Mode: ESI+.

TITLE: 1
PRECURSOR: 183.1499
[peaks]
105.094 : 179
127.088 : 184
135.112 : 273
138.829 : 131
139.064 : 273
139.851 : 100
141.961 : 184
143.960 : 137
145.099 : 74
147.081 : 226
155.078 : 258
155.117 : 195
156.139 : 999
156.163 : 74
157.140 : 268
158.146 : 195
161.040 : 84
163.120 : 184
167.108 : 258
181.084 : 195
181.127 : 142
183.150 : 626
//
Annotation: Composition C10H19N2O+; not identified further. A better scan would help confirm this. Some main peaks are unassigned, so the spectrum may be mixed. Eluted at 4.0 min.

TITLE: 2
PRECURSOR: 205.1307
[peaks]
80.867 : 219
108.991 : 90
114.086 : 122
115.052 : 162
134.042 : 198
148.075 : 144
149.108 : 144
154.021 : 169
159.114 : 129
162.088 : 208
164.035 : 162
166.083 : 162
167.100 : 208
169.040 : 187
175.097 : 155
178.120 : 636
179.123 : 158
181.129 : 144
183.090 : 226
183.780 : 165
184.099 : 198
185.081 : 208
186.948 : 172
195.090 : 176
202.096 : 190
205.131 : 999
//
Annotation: Tentative composition C10H18N2NaO+. This ion alone may not settle the call. Eluted at 4.0 min.

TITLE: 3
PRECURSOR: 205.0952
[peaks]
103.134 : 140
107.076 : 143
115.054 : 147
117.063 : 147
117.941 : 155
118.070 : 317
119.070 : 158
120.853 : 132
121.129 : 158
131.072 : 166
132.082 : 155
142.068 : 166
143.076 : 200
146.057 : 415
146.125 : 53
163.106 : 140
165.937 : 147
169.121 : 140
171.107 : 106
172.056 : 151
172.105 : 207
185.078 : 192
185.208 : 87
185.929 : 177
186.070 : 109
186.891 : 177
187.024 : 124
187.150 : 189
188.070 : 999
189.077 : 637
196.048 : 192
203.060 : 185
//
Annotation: Tentative composition C11H13N2O2+. Some main peaks are unassigned, so the spectrum may be mixed. Eluted at 1.5 min.

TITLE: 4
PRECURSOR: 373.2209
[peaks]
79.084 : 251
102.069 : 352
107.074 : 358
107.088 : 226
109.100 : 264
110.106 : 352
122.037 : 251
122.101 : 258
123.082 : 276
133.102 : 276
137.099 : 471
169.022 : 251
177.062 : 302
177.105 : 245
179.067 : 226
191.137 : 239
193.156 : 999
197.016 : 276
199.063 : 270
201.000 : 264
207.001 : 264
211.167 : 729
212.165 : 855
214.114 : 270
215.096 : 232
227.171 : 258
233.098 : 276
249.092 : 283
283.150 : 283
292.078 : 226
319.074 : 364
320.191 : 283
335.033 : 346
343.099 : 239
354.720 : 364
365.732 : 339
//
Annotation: Tentative composition C19H33O7+. A better scan would help confirm this. Some main peaks are unassigned, so the spectrum may be mixed. Eluted at 3.7 min.

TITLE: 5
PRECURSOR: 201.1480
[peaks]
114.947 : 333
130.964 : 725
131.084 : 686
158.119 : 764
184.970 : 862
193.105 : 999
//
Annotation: Tentative composition C11H21O3+. This ion alone may not settle the call. Eluted at 4.8 min.

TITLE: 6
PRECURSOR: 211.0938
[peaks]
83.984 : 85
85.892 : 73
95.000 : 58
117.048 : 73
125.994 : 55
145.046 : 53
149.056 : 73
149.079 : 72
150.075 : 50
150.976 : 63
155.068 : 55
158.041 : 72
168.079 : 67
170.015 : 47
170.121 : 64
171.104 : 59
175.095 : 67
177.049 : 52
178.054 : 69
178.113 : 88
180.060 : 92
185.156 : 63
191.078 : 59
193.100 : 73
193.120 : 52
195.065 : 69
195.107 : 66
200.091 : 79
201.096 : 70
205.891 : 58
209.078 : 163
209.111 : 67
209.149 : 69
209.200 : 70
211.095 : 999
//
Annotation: Tentative composition C9H16NaO4+. This ion alone may not settle the call. Eluted at 3.8 min.

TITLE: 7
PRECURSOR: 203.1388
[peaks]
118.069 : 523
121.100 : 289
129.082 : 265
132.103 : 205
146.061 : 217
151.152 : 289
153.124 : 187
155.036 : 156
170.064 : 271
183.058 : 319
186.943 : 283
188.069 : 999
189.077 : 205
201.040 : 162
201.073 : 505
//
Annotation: Tentative composition C9H19N2O3+. This spectrum alone may not be enough to confirm it. Some main peaks are unassigned, so the spectrum may be mixed. Eluted at 1.1 min.

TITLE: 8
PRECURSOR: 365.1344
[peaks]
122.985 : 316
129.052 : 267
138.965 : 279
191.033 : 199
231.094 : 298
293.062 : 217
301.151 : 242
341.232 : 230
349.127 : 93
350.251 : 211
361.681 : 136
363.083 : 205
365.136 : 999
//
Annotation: Tentative composition C20H22NaO5+. This ion alone may not settle the call. Eluted at 1.7 min.

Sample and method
Sample origin: Homo sapiens
Instrument: maXis
Preparation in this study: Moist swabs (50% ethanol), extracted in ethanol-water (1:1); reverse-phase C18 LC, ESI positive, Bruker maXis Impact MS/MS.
Extract: ethanol-water (1:1)
Method: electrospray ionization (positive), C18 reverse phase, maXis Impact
Clinical group: healthy
Material: skin swab
Data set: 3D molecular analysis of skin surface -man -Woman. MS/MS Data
